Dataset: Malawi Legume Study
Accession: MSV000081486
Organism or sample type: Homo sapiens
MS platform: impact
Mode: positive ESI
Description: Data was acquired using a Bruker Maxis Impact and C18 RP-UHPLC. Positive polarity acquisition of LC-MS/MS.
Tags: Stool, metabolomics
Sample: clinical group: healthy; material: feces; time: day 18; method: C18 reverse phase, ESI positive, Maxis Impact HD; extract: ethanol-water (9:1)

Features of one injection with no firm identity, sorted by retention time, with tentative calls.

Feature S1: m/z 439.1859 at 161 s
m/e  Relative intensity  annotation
119.049  13.2  C8H7O+
124.080  9.7
147.044  100.0  C9H7O2+
201.055  17.7  C12H9O3+
203.115  9.5
204.103  71.3  C12H14NO2+
205.108  9.1
206.120  40.4
218.119  11.5  C13H16NO2+
235.071  9.7  C11H11N2O4+
274.190  10.5
275.181  21.4  C21H23+ (C3H4N2O6 lost)
292.201  50.9
293.202  12.0
294.224  36.9
323.093  41.0  C19H15O5+ (C5H12N2O lost)
324.092  10.5  C21H12N2O2+•
350.131  15.9
422.149  15.9
423.226  9.3
437.215  9.5
439.189  60.4  C24H27N2O6+ (precursor)
What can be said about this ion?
Tentative composition C24H27N2O6+. A better scan would help confirm this. Confidence 0.74.

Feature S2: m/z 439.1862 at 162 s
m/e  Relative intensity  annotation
119.047  9.6
147.044  62.4  C9H7O2+
148.048  11.0
149.054  5.8
201.056  15.1  C12H9O3+
204.100  33.2
206.117  5.9  C12H16NO2+
221.054  6.0
221.125  14.8
256.059  19.6
264.102  6.0  C17H14NO2+ (C7H13NO4 lost)
265.060  5.9  C15H9N2O3+ (C9H18O3 lost)
274.196  6.3
275.175  19.9  C16H23N2O2+ (C8H4O4 lost)
291.064  10.0  C18H11O4+ (C6H16N2O2 lost)
292.200  47.4
323.090  23.6  C19H15O5+ (C5H12N2O lost)
324.162  7.0
421.212  6.6
422.171  16.7
423.156  6.7  C23H23N2O6+ (CH4 lost)
439.188  100.0  C24H27N2O6+ (precursor)
What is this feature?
Tentative composition C24H27N2O6+. A better scan would help confirm this. Confidence 0.74.

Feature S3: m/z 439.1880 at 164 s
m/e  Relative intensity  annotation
147.043  14.7  C9H7O2+
191.083  5.0
201.056  40.9  C12H9O3+
201.160  5.2
201.992  5.3
202.055  12.9
206.115  7.3
221.128  6.9  C12H17N2O2+
235.075  9.4  C16H11O2+
256.060  16.9  C14H10NO4+ (C10H17NO2 lost)
275.173  7.9
277.190  6.3
291.069  13.7
294.222  5.2
298.108  7.6  C17H16NO4+ (C7H11NO2 lost)
315.144  8.7
323.092  26.3  C19H15O5+ (C5H12N2O lost)
324.091  12.8  C21H12N2O2+•
394.167  7.1  C23H24NO5+ (CH3NO lost)
422.163  12.4  C24H24NO6+ (NH3 lost)
423.123  6.5
439.186  100.0  C24H27N2O6+ (precursor)
Which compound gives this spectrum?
Tentative composition C24H27N2O6+. A better scan would help confirm this. Confidence 0.73.

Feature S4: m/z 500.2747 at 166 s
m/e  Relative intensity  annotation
145.029  25.5  C9H5O2+
158.023  8.3
177.054  94.5  C10H9O3+
181.099  8.6
204.000  10.8
228.057  9.8
230.931  10.2
236.128  63.7  C13H18NO3+
250.058  8.9
253.118  9.2  C12H17N2O4+
253.161  9.2  C18H21O+
257.184  16.9
262.038  10.2
268.742  9.5
281.058  8.6
307.198  12.0
324.226  35.1
330.955  9.2
397.016  10.2
453.345  8.6
498.276  23.4
500.279  100.0
Identity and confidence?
Likely formula C27H37N3O6 ([M+H]+, ion C27H38N3O6+). Confidence 0.81.
Ranked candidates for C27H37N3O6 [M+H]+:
- COc1cc(C=CC(=O)NCCCCNCCCNC(=O)CCc2ccc(O)c(OC)c2)ccc1O (in silico): 0.09
- COc1cc(C=CC(=O)NCCCCNCCCNC(O)C=Cc2ccc(O)c(OC)c2)ccc1O: 0.07
- not listed: 0.84

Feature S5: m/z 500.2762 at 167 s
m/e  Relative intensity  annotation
74.949  3.9
145.027  8.2
177.056  46.5  C10H9O3+
226.143  3.3  C12H20NO3+
228.094  3.2
234.109  3.1  C8H16N3O5+
236.128  19.9  C13H18NO3+
237.141  3.4
253.114  3.1
253.153  3.6
254.923  3.1
305.171  3.2  C13H25N2O6+ (C14H13N lost)
307.201  3.4  C17H27N2O3+ (C10H11NO3 lost)
309.198  4.4  C20H25N2O+ (C7H13NO5 lost)
315.662  3.2
324.230  19.7  C17H30N3O3+ (C10H8O3 lost)
330.401  3.5
399.013  3.2
412.731  3.6
438.905  3.8
498.263  3.6
500.277  100.0  C27H38N3O6+ (precursor)
What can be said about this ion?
Likely formula C27H37N3O6 ([M+H]+, ion C27H38N3O6+). Confidence 0.88.
Ranked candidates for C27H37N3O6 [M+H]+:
- COc1cc(C=CC(=O)NCCCCNCCCNC(=O)CCc2ccc(O)c(OC)c2)ccc1O (in silico): 0.11
- COc1cc(C=CC(=O)NCCCCNCCCNC(O)C=Cc2ccc(O)c(OC)c2)ccc1O: 0.09
- not listed: 0.80

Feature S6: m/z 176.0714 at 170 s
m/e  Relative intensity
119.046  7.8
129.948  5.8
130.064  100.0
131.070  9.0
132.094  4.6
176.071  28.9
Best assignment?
The ion is C10H10NO2+. A better scan would help confirm this.

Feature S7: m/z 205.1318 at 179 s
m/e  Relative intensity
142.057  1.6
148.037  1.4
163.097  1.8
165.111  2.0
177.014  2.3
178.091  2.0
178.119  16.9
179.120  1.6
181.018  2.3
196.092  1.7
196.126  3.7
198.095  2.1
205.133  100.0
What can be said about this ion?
The ion is C10H18N2NaO+. A better scan would help confirm this.

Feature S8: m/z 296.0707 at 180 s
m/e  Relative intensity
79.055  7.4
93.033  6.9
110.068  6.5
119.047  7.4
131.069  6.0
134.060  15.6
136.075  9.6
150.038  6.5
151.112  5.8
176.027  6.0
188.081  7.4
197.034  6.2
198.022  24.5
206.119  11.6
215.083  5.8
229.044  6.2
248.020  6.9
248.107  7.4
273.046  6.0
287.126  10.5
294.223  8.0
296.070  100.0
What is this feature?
[M+H]+ of C12H13N3O4S; best candidate, uncertain: Acetyl-sulfamethoxazole, CC(=O)Nc1ccc(S(=O)(=O)Nc2cc(C)on2)cc1.

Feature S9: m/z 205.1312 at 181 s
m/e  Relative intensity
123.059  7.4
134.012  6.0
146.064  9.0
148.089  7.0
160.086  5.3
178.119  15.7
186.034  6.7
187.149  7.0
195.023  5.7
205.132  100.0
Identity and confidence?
The ion is C10H18N2NaO+. A better scan would help confirm this.

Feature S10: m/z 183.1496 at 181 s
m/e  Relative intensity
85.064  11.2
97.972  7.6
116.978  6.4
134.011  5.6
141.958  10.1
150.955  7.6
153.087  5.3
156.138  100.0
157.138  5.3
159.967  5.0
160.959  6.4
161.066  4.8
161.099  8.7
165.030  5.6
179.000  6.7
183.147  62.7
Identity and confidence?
Neutral losses: HCN to 156.138. Tentative formulas, best first: C10H19N2O+ (score 0.18, explains 29%).

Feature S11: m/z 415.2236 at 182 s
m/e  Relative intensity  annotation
107.048  7.5  C7H7O+
120.079  4.1
122.035  4.5
137.059  27.7  C8H9O2+
138.062  3.9
149.059  6.1  C9H9O2+
156.028  2.6
178.088  2.7
179.071  3.9  C10H11O3+
220.133  26.0  C13H18NO2+ (C10H13NO3 lost)
221.137  6.3
222.146  2.3
232.135  2.3  C14H18NO2+ (C9H13NO3 lost)
237.162  38.4
238.168  4.9
250.143  35.7  C14H20NO3+ (C9H11NO2 lost)
251.143  6.5  C18H19O+ (C5H12N2O4 lost)
267.170  24.2  C14H23N2O3+ (C9H8O2 lost)
268.178  4.8  C14H24N2O3+•
272.153  2.8
381.176  2.3
415.224  100.0  C23H31N2O5+ (precursor)
What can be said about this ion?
Likely formula C23H30N2O5 ([M+H]+, ion C23H31N2O5+). Confidence 0.95.
Ranked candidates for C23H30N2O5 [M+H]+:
- COc1cc(CCC(=O)NCCCCNC(=O)CCc2ccc(O)cc2)ccc1O (in silico): 0.20
- not listed: 0.80

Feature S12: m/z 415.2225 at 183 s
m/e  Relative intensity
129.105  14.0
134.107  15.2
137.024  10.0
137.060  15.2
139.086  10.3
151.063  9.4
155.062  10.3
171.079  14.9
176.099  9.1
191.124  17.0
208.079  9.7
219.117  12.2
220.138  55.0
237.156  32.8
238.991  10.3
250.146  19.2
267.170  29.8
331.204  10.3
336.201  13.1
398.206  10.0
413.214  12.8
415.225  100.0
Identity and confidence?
Tentative composition C23H31N2O5+. A better scan would help confirm this.

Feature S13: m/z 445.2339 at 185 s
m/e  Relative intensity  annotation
122.036  1.7
137.060  48.6  C8H9O2+
138.064  3.8
179.071  6.9  C10H11O3+
249.158  2.2
250.144  54.7  C14H20NO3+ (C10H13NO3 lost)
251.147  8.2
267.171  48.7  C14H23N2O3+ (C10H10O3 lost)
268.172  7.1
445.234  100.0  C24H33N2O6+ (precursor)
Best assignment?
[M+H]+ of C24H32N2O6; best candidate, uncertain: JBIR-94, COc1cc(CCC(=O)NCCCCNC(=O)CCc2ccc(O)c(OC)c2)ccc1O. Class: Phenols. Confidence 0.67.
Ranked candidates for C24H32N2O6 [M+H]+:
- JBIR-94, COc1cc(CCC(=O)NCCCCNC(=O)CCc2ccc(O)c(OC)c2)ccc1O: 0.67
- not listed: 0.33

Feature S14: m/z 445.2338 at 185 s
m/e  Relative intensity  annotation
122.038  1.4
137.060  26.5  C8H9O2+
138.062  2.7
179.071  3.6  C10H11O3+
249.160  1.6  C14H21N2O2+ (C10H12O4 lost)
250.144  33.0  C14H20NO3+ (C10H13NO3 lost)
251.148  4.9
267.170  32.1  C14H23N2O3+ (C10H10O3 lost)
268.175  6.4
445.233  100.0  C24H33N2O6+ (precursor)
Identity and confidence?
[M+H]+ of C24H32N2O6; best candidate, uncertain: JBIR-94, COc1cc(CCC(=O)NCCCCNC(=O)CCc2ccc(O)c(OC)c2)ccc1O. Class: Phenols. Confidence 0.67.
Ranked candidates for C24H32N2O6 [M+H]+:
- JBIR-94, COc1cc(CCC(=O)NCCCCNC(=O)CCc2ccc(O)c(OC)c2)ccc1O: 0.67
- not listed: 0.33

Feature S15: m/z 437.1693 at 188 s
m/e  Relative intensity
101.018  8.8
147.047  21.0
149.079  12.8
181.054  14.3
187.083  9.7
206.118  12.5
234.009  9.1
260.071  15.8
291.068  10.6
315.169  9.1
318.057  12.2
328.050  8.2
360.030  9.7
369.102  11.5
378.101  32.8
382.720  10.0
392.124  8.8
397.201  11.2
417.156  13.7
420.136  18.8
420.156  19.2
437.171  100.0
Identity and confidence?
Tentative composition C24H25N2O6+. A better scan would help confirm this.

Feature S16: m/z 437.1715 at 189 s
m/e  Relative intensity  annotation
148.062  6.4
167.071  11.5  C9H11O3+
175.078  10.2
220.059  7.3  C11H10NO4+
227.015  7.5
232.134  6.4  C14H18NO2+
278.098  12.6  C21H12N+ (C3H13NO6 lost)
285.164  7.3  C22H21+ (C2H4N2O6 lost)
305.064  7.1
306.055  18.8
332.083  9.8
339.219  8.0
349.072  7.8  C20H13O6+ (C4H12N2 lost)
362.076  7.5
366.094  6.9
378.098  100.0  C21H16NO6+ (C3H9N lost)
379.102  16.4
420.143  21.5  C24H22NO6+ (NH3 lost)
421.114  6.7
421.144  13.5
422.148  11.1  C23H22N2O6+•
437.171  68.5  C24H25N2O6+ (precursor)
What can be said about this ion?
Tentative composition C24H25N2O6+. A better scan would help confirm this. Confidence 0.68.

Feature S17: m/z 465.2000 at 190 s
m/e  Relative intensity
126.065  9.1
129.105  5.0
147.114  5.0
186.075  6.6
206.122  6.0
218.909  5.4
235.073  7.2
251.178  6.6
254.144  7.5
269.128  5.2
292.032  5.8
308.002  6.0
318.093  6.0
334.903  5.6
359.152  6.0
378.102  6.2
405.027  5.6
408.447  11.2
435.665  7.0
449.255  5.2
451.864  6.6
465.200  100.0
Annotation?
The ion is C24H30N2NaO6+. This ion alone may not settle the call.

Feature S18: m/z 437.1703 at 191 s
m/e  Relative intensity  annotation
89.060  7.2
187.138  6.8
189.085  6.2
258.081  8.2  C17H10N2O+•
262.053  5.8
263.091  8.3  C14H15O5+ (C10H10N2O lost)
267.071  6.2
269.125  5.8
275.054  6.2  C14H11O6+ (C10H14N2 lost)
280.063  8.0
308.989  6.0
349.069  10.7  C20H13O6+ (C4H12N2 lost)
351.200  6.8
360.085  6.4  C21H14NO5+ (C3H11NO lost)
378.095  43.3  C21H16NO6+ (C3H9N lost)
379.110  26.4
397.055  10.5
420.143  59.8  C24H22NO6+ (NH3 lost)
421.145  21.6
422.487  6.4
426.378  7.2
437.171  100.0  C24H25N2O6+ (precursor)
What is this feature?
Tentative composition C24H25N2O6+. Confidence 0.53.

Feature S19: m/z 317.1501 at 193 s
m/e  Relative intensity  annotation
91.055  3.2
105.035  9.4
120.079  4.2
132.080  5.1  C9H10N+ (C8H11NO4 lost)
134.061  6.9  C8H8NO+ (C9H13NO3 lost)
136.077  5.1  C8H10NO+ (C9H11NO3 lost)
148.077  46.9  C9H10NO+ (C8H11NO3 lost)
149.059  100.0  C9H9O2+ (C8H12N2O2 lost)
150.064  9.4
166.086  48.6  C9H12NO2+ (C8H9NO2 lost)
167.087  7.1
176.072  8.1  C10H10NO2+ (C7H11NO2 lost)
194.081  57.8  C10H12NO3+ (C7H9NO lost)
195.083  11.6
266.924  3.2
271.147  23.4
272.147  3.3
289.157  4.0  C16H21N2O3+ (CO lost)
298.931  3.0
299.139  30.7  C17H19N2O3+ (H2O lost)
300.140  3.0
317.148  25.5  C17H21N2O4+ (precursor)
Which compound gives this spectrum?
The ion is C17H21N2O4+. A better scan would help confirm this. Confidence 0.96.

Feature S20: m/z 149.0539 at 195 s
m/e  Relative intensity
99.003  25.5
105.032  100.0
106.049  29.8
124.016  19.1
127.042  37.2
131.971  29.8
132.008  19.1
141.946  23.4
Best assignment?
Neutral losses: HNCO to 106.049. Small ions: 106.049 C3H8NO3+.

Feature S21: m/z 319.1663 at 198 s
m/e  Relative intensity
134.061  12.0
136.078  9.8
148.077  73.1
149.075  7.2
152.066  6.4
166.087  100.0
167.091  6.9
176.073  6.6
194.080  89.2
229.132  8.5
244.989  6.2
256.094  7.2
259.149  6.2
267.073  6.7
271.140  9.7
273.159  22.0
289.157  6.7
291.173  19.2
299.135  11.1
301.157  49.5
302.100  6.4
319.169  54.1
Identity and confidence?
Neutral losses: H2O to 301.157, CO to 291.173.

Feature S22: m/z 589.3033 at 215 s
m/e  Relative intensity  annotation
147.041  4.9
164.074  9.8
208.127  3.8
211.125  4.7  C14H15N2+
283.149  10.9  C22H19+
337.202  4.2
343.166  100.0  C19H23N2O4+
344.171  27.0
345.179  6.9
415.487  3.9
429.213  4.4  C22H29N4O5+ (C11H12O lost)
442.270  8.8  C25H36N3O4+ (C8H5NO2 lost)
466.224  4.3  C27H32NO6+ (C6H9N3 lost)
467.257  7.9
468.242  7.0
498.524  5.5
525.592  4.2
558.025  6.7
579.674  4.1
586.042  5.1
587.284  11.5
589.299  37.2  C33H41N4O6+ (precursor)
Identity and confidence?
Tentative composition C33H41N4O6+. Class: Tetrapyrroles and derivatives. Confidence 0.64.
Ranked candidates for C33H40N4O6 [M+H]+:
- C=CC1=C(C)C(CC2=NC(=Cc3[nH]c(CC4NC(=O)C(C)=C4CC)c(C)c3CCC(=O)O)C(CCC(=O)O)=C2C)NC1=O: 0.39
- C=CC1=C(C)C(=O)NC1CC1=NC(=Cc2[nH]c(CC3NC(=O)C(CC)=C3C)c(C)c2CCC(=O)O)C(CCC(=O)O)=C1C: 0.10
- C=CC1=C(C)C(CC2=C(C)C(CCC(=O)O)C(CC3=NC(CC4NC(=O)C(C)=C4C=C)=C(C)C3CCC(=O)O)=N2)NC1=O: 0.03
- not listed: 0.48
